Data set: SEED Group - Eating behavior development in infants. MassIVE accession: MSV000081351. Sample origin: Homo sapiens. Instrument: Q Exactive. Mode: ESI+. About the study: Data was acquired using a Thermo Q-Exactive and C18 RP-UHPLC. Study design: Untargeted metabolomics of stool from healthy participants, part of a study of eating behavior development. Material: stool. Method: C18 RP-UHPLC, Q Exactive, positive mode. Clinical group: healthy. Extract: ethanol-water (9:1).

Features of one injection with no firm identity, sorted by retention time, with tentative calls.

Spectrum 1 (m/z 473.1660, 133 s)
TALL: 393.2088 [C16H34NaO9+ loss of SO3] | MEDIUM: 183.0779	145.1334	130.0865	146.1540 | SHORT: 431.8874	86.0965	89.0599 [C4H9O2+]	121.0075	70.0655	252.8718	72.9645	214.0795	80.9266	72.0153
-> Tentatively O=S(=O)(O)OCCOCCOCCOCCOCCOCCOCCOCCO (C16H34O12S, [M+Na]+). Another ion of the same compound would help confirm this.

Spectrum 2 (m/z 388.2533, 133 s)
TALL: 89.0597 [C4H9O2+ (*CCOCCO)]	133.0859 | MEDIUM: 327.2011 [C14H31O8+ (*OCCOCCOCCOCCOCCOCCOCCO)]	177.1121 [C8H17O4+ (*CCOCCOCCOCCO)] | SHORT: 346.8990	364.9095	239.1488	283.1744	87.0441	328.2043	221.1386	134.0892	318.9035
-> [M+NH4]+ of C16H34O9, probably Octaethylene glycol, OCCOCCOCCOCCOCCOCCOCCOCCO. Likely class: Organooxygen compounds.
Possible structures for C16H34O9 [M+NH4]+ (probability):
Octaethylene glycol, OCCOCCOCCOCCOCCOCCOCCOCCO: 0.88
none of these: 0.12

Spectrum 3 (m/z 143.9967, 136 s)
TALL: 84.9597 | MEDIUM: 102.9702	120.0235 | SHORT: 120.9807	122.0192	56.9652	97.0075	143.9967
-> Reads as inorganic or metal-containing ion.

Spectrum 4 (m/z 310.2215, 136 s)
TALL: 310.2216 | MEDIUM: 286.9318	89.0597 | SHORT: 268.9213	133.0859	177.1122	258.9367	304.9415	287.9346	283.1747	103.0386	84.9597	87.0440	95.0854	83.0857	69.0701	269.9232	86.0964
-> By mass alone: 89.0597 C4H9O2+. No confident formula. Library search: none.

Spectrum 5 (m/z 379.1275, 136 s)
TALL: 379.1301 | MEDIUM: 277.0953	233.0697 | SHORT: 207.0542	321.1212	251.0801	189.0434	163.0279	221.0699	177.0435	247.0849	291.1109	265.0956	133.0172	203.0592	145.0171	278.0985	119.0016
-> Reads as metal adduct ion.

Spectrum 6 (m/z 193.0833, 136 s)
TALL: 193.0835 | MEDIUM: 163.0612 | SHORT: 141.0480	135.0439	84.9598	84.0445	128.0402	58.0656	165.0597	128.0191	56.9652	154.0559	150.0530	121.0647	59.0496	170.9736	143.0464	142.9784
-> By mass alone: 121.0647 C8H9O+, 84.0445 C4H6NO+, 58.0656 C3H8N+. No confident formula. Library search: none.

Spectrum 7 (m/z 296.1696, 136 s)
TALL: 103.0389 [C4H7O3+ loss of C8H19NO4] | MEDIUM: 89.0597 [C4H9O2+]	87.0441 [C4H7O2+]	131.0702 [C6H11O3+ loss of C6H15NO4]	279.1432 [C12H23O7+ loss of NH3]	133.0858	175.0964 [C8H15O4+ loss of C4H11NO3]	177.1120 [C8H17O4+ loss of C4H9NO3]	296.1695 [C12H26NO7+ precursor]	147.0651 [C6H11O4+ loss of C6H15NO3]	251.1486 [C11H23O6+ loss of CH3NO] | SHORT: 191.0912 [C8H15O5+ loss of C4H11NO2]	103.0752 [C5H11O2+ loss of C7H15NO5]	269.1588 [C11H25O7+ loss of HCN]	163.0963 [C7H15O4+ loss of C5H11NO3]	59.0495 [C3H7O+]	165.1120 [C7H17O4+ loss of C5H9NO3]	232.9281
-> Tentatively 1,4,7,10,13,16-hexaoxacyclooctadecan-2-one, O=C1COCCOCCOCCOCCOCCO1 (C12H22O7, [M+NH4]+).
Possible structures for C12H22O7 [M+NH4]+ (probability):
1,4,7,10,13,16-hexaoxacyclooctadecan-2-one, O=C1COCCOCCOCCOCCOCCO1: 0.66
none of these: 0.34

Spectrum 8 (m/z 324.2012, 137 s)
TALL: 324.2013 [C14H30NO7+ precursor] | MEDIUM: 103.0391 [C4H7O3+]	89.0598 [C4H9O2+] | SHORT: 87.0443 [C4H7O2+]	279.1439 [C12H23O7+ loss of C2H7N]	131.0703 [C6H11O3+ loss of C8H19NO4]	133.0858	251.1492 [C11H23O6+ loss of C3H7NO]	177.1123 [C8H17O4+ loss of C6H13NO3]	175.0965 [C8H15O4+ loss of C6H15NO3]	191.0912 [C8H15O5+ loss of C6H15NO2]	269.1573	297.1534	70.0653 [C4H8N+]	79.0545 [C6H7+]	84.9596	296.9248	301.8963
-> [M+CH3CN+H]+ of C12H26O7; a weak lead is Hexaethylene glycol, OCCOCCOCCOCCOCCOCCO or something close to it. Another ion of the same compound would help confirm this.

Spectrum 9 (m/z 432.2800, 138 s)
TALL: 87.0441 [C4H7O2+] | MEDIUM: 89.0598 [C4H9O2+ (*CCOCCO)]	133.0859	175.0965 [C8H15O4+]	131.0703 [C6H11O3+]	103.0389 [C4H7O3+]	113.0598 [C6H9O2+] | SHORT: 111.0915	194.1651	159.0652 [C7H11O4+]	84.0809	157.0861 [C8H13O3+]	177.1119 [C8H17O4+ (*CCOCCOCCOCCO)]	219.1230 [C10H19O5+]	73.0287 [C3H5O2+]	351.2006 [C16H31O8+ loss of C2H11NO2]	97.0649	414.8656
-> [M+NH4]+ of C18H38O10, probably Nonaethylene glycol, OCCOCCOCCOCCOCCOCCOCCOCCOCCO.
Possible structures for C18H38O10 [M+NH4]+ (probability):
Nonaethylene glycol, OCCOCCOCCOCCOCCOCCOCCOCCOCCO: 0.76
none of these: 0.24

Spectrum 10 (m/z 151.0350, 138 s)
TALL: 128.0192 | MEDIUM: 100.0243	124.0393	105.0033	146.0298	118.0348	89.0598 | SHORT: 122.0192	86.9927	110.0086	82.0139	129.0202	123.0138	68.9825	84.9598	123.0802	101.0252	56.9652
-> Probably not a sample metabolite as such: magnesium adduct ion, MgC5H7N2O2+.

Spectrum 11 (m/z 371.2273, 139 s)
TALL: 89.0597 [C4H9O2+ (*CCOCCO)]	133.0859 | MEDIUM: 103.0390 [C4H7O3+]	177.1122 [C8H17O4+ (*CCOCCOCCOCCO)] | SHORT: 327.2010 [C14H31O8+ loss of C2H4O]	87.0442 [C4H7O2+]	147.0651	279.1441	131.0701	81.0702	330.9212	103.0756	371.2288 [C16H35O9+ precursor]
-> [M+H]+ of C16H34O9, probably Octaethylene glycol, OCCOCCOCCOCCOCCOCCOCCOCCO.
Possible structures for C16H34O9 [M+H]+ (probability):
Octaethylene glycol, OCCOCCOCCOCCOCCOCCOCCOCCO: 0.89
none of these: 0.11

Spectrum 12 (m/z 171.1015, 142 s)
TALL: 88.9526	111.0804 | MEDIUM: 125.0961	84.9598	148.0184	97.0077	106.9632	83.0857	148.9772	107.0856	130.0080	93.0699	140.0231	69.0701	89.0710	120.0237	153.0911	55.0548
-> C9H15O3+; most likely C9H14O3 as [M+H]+. No structure assigned. Much of the strong signal is not assigned to this ion.

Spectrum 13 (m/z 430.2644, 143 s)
TALL: 89.0598 [C4H9O2+]	87.0441 [C4H7O2+]	133.0859 | MEDIUM: 129.0546 [C6H9O3+]	86.0965	103.0391 [C4H7O3+]	131.0702 [C6H11O3+]	73.0287 [C3H5O2+]	177.1121 [C8H17O4+]	116.0705	113.0597 [C6H9O2+]	349.1859 [C16H29O8+ loss of C2H11NO2]	157.0497 [C7H9O4+]	239.1490 [C10H23O6+ loss of C8H17NO4] | SHORT: 95.0490 [C6H7O+]	72.0812	175.0961 [C8H15O4+]	177.0231
-> Tentative composition C18H40NO10+.

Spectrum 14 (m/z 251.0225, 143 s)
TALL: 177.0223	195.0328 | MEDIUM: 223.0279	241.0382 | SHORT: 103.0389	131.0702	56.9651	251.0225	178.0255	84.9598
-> Probably not a sample metabolite as such: calcium adduct ion, CaC10H11O5+.

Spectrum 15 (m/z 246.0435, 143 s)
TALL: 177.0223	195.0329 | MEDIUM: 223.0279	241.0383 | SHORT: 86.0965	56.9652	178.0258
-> Probably not a sample metabolite as such: calcium adduct ion, CaC11H12NO3+.
